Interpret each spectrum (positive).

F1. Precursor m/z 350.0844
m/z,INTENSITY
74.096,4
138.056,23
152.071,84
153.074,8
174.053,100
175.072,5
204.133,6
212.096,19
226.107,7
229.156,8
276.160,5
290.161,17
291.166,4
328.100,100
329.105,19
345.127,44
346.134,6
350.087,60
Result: Low-mass fragments fit 152.071 C8H10NO2+. It comes off at 621 s.

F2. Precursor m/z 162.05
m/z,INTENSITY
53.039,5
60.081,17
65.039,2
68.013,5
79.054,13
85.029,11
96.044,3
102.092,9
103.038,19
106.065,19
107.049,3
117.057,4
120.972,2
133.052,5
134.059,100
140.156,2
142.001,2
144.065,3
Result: Low-mass fragments fit 103.038 C4H7O3+. It comes off at 690 s.

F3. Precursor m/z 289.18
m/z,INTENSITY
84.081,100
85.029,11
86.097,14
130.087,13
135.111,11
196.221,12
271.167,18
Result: Low-mass fragments fit 86.097 C5H12N+, 85.029 C4H5O2+, 84.081 C5H10N+. It comes off at 631 s.

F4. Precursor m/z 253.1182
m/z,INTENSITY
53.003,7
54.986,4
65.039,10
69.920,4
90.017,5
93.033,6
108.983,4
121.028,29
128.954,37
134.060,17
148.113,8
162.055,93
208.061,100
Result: Low-mass fragments fit 148.113 C10H14N+, 93.033 C6H5O+, 65.039 C5H5+. It comes off at 702 s.

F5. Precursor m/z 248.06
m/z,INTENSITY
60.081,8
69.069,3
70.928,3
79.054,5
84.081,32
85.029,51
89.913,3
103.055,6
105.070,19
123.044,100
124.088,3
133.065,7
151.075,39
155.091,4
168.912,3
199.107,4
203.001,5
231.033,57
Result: Low-mass fragments fit 123.044 C7H7O2+, 105.070 C8H9+, 103.055 C8H7+, 85.029 C4H5O2+, 84.081 C5H10N+, 79.054 C6H7+, 60.081 C3H10N+. It comes off at 645 s.

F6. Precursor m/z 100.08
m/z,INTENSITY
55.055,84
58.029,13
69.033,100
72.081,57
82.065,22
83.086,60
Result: Unknown. It comes off at 689 s.

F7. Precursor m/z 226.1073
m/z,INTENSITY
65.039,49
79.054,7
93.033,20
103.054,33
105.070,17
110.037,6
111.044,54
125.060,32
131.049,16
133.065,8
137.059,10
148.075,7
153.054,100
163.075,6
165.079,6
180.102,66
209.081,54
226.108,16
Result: Low-mass fragments fit 125.060 C7H9O2+, 111.044 C6H7O2+, 105.070 C8H9+, 103.054 C8H7+, 93.033 C6H5O+, 79.054 C6H7+, 65.039 C5H5+. It comes off at 618 s.

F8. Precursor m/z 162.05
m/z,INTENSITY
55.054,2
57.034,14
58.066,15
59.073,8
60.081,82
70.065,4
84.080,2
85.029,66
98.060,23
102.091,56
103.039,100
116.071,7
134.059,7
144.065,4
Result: Unassigned. It comes off at 655 s.

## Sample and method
Species: Homo sapiens
Instrument: Q Exactive
This injection: extract: chloroform/methanol/water (1:3:1); smoking: NonSmoker; material: urine; method: pHILIC, Q Exactive, positive mode MS/MS; clinical group: resistant hypertension patients
Dataset: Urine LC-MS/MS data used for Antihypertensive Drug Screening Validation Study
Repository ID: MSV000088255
